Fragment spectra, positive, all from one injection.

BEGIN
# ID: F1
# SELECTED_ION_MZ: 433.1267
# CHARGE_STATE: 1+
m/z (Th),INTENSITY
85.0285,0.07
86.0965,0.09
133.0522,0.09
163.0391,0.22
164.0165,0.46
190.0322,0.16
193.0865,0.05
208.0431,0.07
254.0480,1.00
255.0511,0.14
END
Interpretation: Tentative composition C20H21N2O9+. Another ion of the same compound would help confirm this. Retention 113 s.

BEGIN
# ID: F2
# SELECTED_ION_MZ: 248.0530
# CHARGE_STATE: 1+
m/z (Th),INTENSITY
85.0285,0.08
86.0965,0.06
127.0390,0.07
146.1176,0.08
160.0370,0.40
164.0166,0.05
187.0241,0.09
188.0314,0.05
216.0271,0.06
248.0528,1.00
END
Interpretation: Ion C10H11NNaO5+, likely [M+Na]+ of C10H11NO5; structure open. Another ion of the same compound would help confirm this. Retention 113 s.

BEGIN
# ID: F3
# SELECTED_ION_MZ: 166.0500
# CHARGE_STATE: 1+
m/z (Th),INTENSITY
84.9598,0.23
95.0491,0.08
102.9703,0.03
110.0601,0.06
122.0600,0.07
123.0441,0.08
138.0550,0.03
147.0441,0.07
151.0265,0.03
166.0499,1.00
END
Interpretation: Composition C8H8NO3+; not identified further. May be an in-source fragment. Retention 115 s.

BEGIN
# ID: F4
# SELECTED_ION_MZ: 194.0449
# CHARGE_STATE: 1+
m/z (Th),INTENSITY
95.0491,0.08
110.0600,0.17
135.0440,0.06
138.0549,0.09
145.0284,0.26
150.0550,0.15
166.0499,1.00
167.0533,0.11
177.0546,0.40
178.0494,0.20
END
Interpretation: Composition C9H8NO4+; not identified further. Retention 115 s.
Possible structures (probability): 0.30 DIMBOA, COc1ccc2c(c1)OC(O)C(=O)N2O as [M+H-H2O]+; 0.05 6-methoxy-2-oxo-1,3-benzoxazole-3-carbaldehyde, COc1ccc2c(c1)oc(=O)n2C=O as [M+H]+; 0.65 none of these

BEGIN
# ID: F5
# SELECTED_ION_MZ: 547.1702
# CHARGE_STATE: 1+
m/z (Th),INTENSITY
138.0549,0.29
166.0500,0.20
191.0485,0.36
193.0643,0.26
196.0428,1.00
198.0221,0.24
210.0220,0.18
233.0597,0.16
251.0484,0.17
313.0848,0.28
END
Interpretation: Peaks explained: 313.0848 C13H17N2O5S+, 198.0221 C8H8NO3S+, 196.0428 C9H10NO2S+, 138.0549 C7H8NO2+. Tentative composition C21H31N4O11S+. Retention 116 s.

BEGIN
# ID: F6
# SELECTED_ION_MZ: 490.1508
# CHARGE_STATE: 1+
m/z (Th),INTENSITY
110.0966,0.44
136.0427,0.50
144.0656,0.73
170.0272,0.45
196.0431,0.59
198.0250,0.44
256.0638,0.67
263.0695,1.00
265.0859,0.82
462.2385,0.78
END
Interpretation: Reads as calcium adduct ion (CaC15H34N2O11S+). Retention 117 s.

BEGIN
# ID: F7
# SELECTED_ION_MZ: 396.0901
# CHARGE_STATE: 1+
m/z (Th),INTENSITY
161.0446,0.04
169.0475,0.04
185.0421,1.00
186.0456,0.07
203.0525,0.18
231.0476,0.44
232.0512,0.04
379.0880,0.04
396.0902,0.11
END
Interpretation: Likely DIMBOA + O-Hex, COc1ccc2c(c1)OC(OC1OC(CO)C(O)C(O)C1O)C(=O)N2O or a close isomer (C15H19NO10, [M+Na]+). Retention 120 s.
Possible structures for C15H19NO10 [M+Na]+ (probability): 0.86 DIMBOA + O-Hex, COc1ccc2c(c1)OC(OC1OC(CO)C(O)C(O)C1O)C(=O)N2O; 0.14 none of these

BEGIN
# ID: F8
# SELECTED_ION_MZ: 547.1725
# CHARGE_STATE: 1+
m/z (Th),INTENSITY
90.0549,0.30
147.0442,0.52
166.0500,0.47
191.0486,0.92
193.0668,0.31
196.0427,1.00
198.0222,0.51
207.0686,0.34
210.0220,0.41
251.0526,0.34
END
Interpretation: Main product ions: 210.0220 C9H8NO3S+, 207.0686 C8H15O4S+, 198.0222 C8H8NO3S+, 196.0427 C9H10NO2S+, 166.0500 C8H8NO3+, 147.0442 C9H7O2+. Tentative composition C21H31N4O11S+. Retention 124 s.

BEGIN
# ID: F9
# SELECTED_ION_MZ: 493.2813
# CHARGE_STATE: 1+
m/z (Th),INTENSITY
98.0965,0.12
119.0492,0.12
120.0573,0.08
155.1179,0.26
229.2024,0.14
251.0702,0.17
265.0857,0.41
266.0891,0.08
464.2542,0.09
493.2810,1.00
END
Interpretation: [M+H]+ of C28H36N4O4; a weak lead is O=C1C2c3cc(ccc3OC2c2ccc(O)cc2)C2CC(O)=NCCCN1CCCCNCCCN2 or something close to it. Likely class: 2-arylbenzofuran flavonoids. Retention 127 s.
Possible structures for C28H36N4O4 [M+H]+ (probability): 0.35 O=C1C2c3cc(ccc3OC2c2ccc(O)cc2)C2CC(O)=NCCCN1CCCCNCCCN2; 0.12 O=C1CC2NCCCNCCCCN(CCCN1)C(=O)C=Cc1ccc(O)c(c1)Oc1ccc2cc1; 0.11 O=C1CC2NCCCNCCCCN(CCCN1)C(=O)C1c3c(cccc32)OC1c1ccc(O)cc1; 0.06 O=C1CC2NCCCCNCCCN(CCCN1)C(=O)C1c3cc2ccc3OC1c1ccc(O)cc1; 0.36 none of these

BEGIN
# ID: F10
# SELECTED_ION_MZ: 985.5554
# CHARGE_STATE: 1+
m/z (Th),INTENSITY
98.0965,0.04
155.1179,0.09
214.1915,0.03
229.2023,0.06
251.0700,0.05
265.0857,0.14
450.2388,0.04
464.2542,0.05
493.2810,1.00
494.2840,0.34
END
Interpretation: Main product ions: 251.0700 C16H11O3+, 229.2023 C11H25N4O+, 155.1179 C8H15N2O+, 98.0965 C6H12N+. Tentative composition C56H73N8O8+. Retention 128 s.

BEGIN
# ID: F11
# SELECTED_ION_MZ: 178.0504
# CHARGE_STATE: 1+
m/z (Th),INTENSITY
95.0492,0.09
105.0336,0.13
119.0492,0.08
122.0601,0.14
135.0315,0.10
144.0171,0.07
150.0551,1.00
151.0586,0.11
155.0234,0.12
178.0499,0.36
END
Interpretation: Ion C9H8NO3+, likely [M+H]+ of C9H7NO3; structure open. Retention 128 s.
Possible structures for C9H7NO3 [M+H]+ (probability): 0.18 5-Methoxyisatin, COc1ccc2c(c1)C(=O)C(=O)N2; 0.82 none of these

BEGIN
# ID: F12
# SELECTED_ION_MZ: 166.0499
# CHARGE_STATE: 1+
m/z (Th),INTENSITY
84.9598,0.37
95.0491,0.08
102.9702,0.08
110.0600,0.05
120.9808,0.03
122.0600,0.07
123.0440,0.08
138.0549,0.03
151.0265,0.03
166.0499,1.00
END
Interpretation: Composition C8H8NO3+; not identified further. May be an in-source fragment. Retention 132 s.

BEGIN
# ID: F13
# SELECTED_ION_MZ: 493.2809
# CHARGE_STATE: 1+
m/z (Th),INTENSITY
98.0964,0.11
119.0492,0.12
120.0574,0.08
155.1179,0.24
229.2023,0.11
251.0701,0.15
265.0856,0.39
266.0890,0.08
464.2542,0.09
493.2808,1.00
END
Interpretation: [M+H]+ of C28H36N4O4; a weak lead is O=C1CC2NCCCNCCCCN(CCCN1)C(=O)C1c3c(cccc32)OC1c1ccc(O)cc1 or something close to it. Retention 133 s.
Possible structures for C28H36N4O4 [M+H]+ (probability): 0.27 O=C1C2c3cc(ccc3OC2c2ccc(O)cc2)C2CC(O)=NCCCN1CCCCNCCCN2; 0.15 O=C1CC2NCCCNCCCCN(CCCN1)C(=O)C=Cc1ccc(O)c(c1)Oc1ccc2cc1; 0.14 O=C1CC2NCCCNCCCCN(CCCN1)C(=O)C1c3c(cccc32)OC1c1ccc(O)cc1; 0.44 none of these

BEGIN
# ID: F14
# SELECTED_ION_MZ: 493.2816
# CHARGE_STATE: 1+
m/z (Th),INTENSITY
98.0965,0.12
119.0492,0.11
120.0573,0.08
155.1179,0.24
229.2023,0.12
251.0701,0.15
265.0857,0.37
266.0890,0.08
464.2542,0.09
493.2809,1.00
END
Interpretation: [M+H]+ of C28H36N4O4; a weak lead is O=C1C2c3cc(ccc3OC2c2ccc(O)cc2)C2CC(O)=NCCCN1CCCCNCCCN2 or something close to it. Likely class: 2-arylbenzofuran flavonoids. Retention 139 s.
Possible structures for C28H36N4O4 [M+H]+ (probability): 0.35 O=C1C2c3cc(ccc3OC2c2ccc(O)cc2)C2CC(O)=NCCCN1CCCCNCCCN2; 0.12 O=C1CC2NCCCNCCCCN(CCCN1)C(=O)C=Cc1ccc(O)c(c1)Oc1ccc2cc1; 0.11 O=C1CC2NCCCNCCCCN(CCCN1)C(=O)C1c3c(cccc32)OC1c1ccc(O)cc1; 0.06 O=C1CC2NCCCCNCCCN(CCCN1)C(=O)C1c3cc2ccc3OC1c1ccc(O)cc1; 0.36 none of these

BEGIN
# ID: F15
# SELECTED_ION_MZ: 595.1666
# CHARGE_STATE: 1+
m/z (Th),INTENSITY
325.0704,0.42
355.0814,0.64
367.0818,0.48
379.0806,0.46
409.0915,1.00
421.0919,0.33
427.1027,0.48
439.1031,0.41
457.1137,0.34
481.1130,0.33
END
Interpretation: Composition C27H31O15+; not identified further. Retention 139 s.

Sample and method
Source: Zea mays
Mass spectrometer: Q-Exactive
Preparation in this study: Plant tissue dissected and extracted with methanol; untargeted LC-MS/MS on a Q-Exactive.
Treatment: untreated control
Extract: methanol
Material: corn plant tissue
Title: Corn-Bacillus Interaction V
